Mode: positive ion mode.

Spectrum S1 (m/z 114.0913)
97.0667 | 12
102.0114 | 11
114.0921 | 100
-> Ion formula C6H12NO+; adduct and structure open. This scan alone may not settle the call. It comes off at 2.0 min.

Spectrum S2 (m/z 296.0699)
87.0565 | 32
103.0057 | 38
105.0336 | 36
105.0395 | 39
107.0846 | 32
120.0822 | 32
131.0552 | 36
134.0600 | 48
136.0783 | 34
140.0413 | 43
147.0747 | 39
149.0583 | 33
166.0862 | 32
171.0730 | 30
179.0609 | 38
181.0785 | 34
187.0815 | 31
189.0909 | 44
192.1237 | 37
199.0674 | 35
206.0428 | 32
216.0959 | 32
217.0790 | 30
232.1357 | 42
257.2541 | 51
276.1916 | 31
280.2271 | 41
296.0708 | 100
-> Ion formula probably C12H14N3O4S+. This scan alone may not settle the call. It comes off at 2.0 min.

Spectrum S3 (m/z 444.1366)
81.0333 | 47 C5H5O+
82.0357 | 8
84.0447 | 4 C4H6NO+
86.0589 | 4
105.0338 | 5 C7H5O+
114.0546 | 13 C5H8NO2+
127.0502 | 100 C5H7N2O2+
128.0538 | 6
142.0634 | 6
153.0684 | 6
156.0732 | 7
159.0251 | 6
177.1281 | 4 C12H17O+
180.0638 | 7
193.0658 | 4
205.1335 | 4 C12H17N2O+
249.1207 | 5
259.1261 | 6
264.1187 | 8 C9H18N3O6+
265.1074 | 10
265.1385 | 19
267.1162 | 13
267.1548 | 14
268.1051 | 24 C10H14N5O4+
270.1213 | 6
287.1014 | 6
339.0928 | 4 C13H15N4O7+
382.1640 | 4
-> Ion formula probably C16H22N5O10+. Confidence 0.65. It comes off at 2.1 min.
Structure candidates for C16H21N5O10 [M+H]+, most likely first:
- Cc1cn(C2CC(N=[N+]=[N-])C(COC3OC(C(=O)O)C(O)C(O)C3O)O2)c(=O)[nH]c1=O (0.38)
- Cc1cn(C2CC(N=[N+]=[N-])C(COC(=O)C(O)C(O)C(O)C(O)C=O)O2)c(=O)[nH]c1=O (0.07)
- Cc1cn(C2CC(N=[N+]=[N-])C(C(O)C3OC(C(=O)O)C(O)C(O)C3O)O2)c(=O)[nH]c1=O (0.04)
- Cc1cn(C2CC(N=[N+]=[N-])C(CO)O2)c(=O)n(C2OC(C(=O)O)C(O)C(O)C2O)c1=O (in silico) (0.03)
- none of these (0.48)

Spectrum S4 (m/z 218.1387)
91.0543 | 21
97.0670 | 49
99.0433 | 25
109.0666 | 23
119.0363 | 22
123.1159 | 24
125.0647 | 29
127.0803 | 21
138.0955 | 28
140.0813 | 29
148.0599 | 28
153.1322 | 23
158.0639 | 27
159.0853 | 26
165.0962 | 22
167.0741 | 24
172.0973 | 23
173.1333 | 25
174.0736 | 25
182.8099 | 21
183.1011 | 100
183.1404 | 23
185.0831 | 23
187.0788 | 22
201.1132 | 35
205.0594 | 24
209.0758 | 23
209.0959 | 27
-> Ion formula C10H20NO4+; adduct and structure open. Much of the strong signal is not assigned to this ion. It comes off at 2.1 min.

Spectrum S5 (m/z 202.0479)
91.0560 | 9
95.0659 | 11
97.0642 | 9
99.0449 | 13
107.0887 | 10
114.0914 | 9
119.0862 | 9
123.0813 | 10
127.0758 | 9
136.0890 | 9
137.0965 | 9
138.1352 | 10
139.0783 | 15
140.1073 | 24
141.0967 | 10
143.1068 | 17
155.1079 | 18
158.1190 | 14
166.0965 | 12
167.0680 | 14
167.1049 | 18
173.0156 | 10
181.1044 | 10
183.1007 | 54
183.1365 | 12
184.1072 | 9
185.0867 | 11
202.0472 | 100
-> Ion formula probably C9H9NNaO3+. This ion alone may not settle the call. Much of the strong signal is not assigned to this ion. It comes off at 2.1 min.

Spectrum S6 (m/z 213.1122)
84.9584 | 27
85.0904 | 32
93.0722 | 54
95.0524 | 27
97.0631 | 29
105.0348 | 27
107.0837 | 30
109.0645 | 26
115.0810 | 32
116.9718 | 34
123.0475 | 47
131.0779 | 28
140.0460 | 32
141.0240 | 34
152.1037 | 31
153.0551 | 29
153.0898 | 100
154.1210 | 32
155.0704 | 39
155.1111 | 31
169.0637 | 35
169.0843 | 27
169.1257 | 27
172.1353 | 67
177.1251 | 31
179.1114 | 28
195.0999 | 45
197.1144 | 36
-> Neutral losses: C2H4O2 to 153.0898. Fragments with one fitting formula: 153.0551 C8H9O3+. It comes off at 2.1 min.

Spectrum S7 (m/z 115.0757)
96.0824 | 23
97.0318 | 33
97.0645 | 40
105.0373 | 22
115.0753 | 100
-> Likely formula C6H10O2 ([M+H]+, ion C6H11O2+). It comes off at 2.1 min.

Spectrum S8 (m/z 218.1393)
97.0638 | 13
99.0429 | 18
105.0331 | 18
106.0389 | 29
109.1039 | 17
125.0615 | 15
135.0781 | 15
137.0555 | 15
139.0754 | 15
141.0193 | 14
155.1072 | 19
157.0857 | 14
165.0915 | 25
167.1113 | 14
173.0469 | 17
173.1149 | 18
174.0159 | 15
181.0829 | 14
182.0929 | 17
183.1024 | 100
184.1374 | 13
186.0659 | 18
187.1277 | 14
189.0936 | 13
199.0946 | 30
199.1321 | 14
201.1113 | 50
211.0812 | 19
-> Ion formula C10H20NO4+; adduct and structure open. Much of the strong signal is not assigned to this ion. It comes off at 2.1 min.

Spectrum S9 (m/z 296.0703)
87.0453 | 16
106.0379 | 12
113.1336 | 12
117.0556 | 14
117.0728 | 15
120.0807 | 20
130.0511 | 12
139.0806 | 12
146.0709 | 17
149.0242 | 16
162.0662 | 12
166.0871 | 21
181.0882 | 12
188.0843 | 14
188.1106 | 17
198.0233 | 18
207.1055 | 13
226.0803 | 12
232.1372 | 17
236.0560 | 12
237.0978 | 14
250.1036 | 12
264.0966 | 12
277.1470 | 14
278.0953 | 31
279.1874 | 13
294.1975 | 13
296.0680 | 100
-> Ion formula probably C12H14N3O4S+. It comes off at 2.1 min.

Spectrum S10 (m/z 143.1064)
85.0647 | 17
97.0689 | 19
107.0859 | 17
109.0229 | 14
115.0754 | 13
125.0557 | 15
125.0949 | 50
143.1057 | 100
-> Ion formula C8H15O2+; adduct and structure open. This scan alone may not settle the call. It comes off at 2.1 min.

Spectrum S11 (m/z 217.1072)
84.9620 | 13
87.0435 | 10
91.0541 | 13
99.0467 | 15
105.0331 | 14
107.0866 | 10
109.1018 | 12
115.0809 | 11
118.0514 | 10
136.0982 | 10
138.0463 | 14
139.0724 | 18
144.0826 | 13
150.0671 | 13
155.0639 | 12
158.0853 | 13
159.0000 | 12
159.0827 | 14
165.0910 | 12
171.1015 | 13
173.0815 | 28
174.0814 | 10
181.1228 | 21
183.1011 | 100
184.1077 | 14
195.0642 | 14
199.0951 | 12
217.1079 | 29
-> Ion formula probably C10H17O5+. It comes off at 2.1 min.

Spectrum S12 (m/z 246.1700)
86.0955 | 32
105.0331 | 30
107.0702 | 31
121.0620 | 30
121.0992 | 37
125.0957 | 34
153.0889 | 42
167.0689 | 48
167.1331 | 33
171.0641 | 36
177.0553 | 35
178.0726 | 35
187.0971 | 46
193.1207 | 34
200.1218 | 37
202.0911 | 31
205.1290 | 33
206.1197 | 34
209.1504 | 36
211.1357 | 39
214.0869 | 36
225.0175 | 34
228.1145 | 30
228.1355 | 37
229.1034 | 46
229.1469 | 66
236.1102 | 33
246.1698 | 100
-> Ion formula probably C12H24NO4+. Much of the strong signal is not assigned to this ion. It comes off at 2.1 min.

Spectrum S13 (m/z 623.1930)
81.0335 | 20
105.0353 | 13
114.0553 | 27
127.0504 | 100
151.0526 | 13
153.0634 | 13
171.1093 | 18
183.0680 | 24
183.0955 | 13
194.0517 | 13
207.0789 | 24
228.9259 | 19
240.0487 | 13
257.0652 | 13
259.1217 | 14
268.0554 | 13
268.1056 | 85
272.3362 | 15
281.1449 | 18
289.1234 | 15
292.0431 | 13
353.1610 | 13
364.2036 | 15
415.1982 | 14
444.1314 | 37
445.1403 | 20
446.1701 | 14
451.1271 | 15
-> Fragments with one fitting formula: 114.0553 C5H8NO2+. It comes off at 2.1 min.

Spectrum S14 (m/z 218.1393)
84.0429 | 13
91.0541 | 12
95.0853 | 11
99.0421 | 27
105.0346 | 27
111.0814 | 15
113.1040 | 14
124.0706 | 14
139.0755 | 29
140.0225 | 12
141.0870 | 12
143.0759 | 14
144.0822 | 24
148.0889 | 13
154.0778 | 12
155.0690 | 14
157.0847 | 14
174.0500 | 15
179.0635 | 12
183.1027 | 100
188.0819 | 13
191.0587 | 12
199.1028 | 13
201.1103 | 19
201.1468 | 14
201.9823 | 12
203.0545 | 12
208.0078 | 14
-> Ion formula C10H20NO4+; adduct and structure open. This scan alone may not settle the call. It comes off at 2.2 min.

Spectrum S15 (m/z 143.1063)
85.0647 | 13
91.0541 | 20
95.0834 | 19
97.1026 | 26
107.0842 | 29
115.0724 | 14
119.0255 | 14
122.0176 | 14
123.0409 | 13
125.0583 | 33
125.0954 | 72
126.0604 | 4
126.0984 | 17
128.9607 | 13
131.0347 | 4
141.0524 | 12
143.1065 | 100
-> Likely formula C8H14O2 ([M+H]+, ion C8H15O2+). It comes off at 2.2 min.

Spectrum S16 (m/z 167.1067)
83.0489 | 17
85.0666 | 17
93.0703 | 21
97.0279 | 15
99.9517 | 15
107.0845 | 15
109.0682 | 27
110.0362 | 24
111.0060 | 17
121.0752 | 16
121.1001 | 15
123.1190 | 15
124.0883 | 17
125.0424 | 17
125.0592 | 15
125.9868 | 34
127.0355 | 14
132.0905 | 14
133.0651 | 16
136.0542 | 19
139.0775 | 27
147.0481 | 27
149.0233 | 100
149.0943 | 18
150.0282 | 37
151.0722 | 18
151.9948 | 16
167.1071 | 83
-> Ion formula C10H15O2+; adduct and structure open. Much of the strong signal is not assigned to this ion. It comes off at 2.2 min.

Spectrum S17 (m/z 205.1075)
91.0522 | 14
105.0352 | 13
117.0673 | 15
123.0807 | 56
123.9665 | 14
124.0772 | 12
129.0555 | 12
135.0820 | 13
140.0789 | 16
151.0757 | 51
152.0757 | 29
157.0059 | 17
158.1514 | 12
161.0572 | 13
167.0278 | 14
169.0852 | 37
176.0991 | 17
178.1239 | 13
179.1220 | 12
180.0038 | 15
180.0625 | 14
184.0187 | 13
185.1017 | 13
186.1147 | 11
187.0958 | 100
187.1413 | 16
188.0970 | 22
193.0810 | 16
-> Ion formula C9H17O5+; adduct and structure open. Much of the strong signal is not assigned to this ion. It comes off at 2.2 min.

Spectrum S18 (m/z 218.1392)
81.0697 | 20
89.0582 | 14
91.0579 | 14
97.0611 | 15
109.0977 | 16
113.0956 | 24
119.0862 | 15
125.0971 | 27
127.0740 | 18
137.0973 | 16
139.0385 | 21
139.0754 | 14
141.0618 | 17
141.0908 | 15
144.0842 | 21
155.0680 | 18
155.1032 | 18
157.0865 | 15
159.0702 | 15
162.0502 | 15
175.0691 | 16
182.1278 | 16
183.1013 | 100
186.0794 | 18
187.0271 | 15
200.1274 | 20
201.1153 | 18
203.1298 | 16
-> Ion formula C10H20NO4+; adduct and structure open. It comes off at 2.2 min.

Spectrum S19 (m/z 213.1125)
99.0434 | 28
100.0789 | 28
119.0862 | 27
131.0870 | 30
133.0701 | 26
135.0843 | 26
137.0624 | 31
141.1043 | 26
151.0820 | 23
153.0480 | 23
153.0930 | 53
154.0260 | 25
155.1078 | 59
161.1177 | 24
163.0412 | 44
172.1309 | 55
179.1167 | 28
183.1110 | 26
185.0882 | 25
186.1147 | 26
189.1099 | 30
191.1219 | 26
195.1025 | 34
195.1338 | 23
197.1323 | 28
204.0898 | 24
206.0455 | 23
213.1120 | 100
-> Ion formula probably C11H17O4+. Much of the strong signal is not assigned to this ion. It comes off at 2.2 min.

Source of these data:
Listed for the study as a whole: Homo sapiens, environmental samples
Mass spectrometer: maXis
Study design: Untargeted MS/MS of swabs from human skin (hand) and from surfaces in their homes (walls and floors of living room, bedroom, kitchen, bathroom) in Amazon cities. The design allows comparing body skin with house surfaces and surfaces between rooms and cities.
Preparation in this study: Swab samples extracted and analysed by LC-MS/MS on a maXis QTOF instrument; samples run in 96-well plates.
Material: house floor surface
Title: Amazon skin and environmental samples
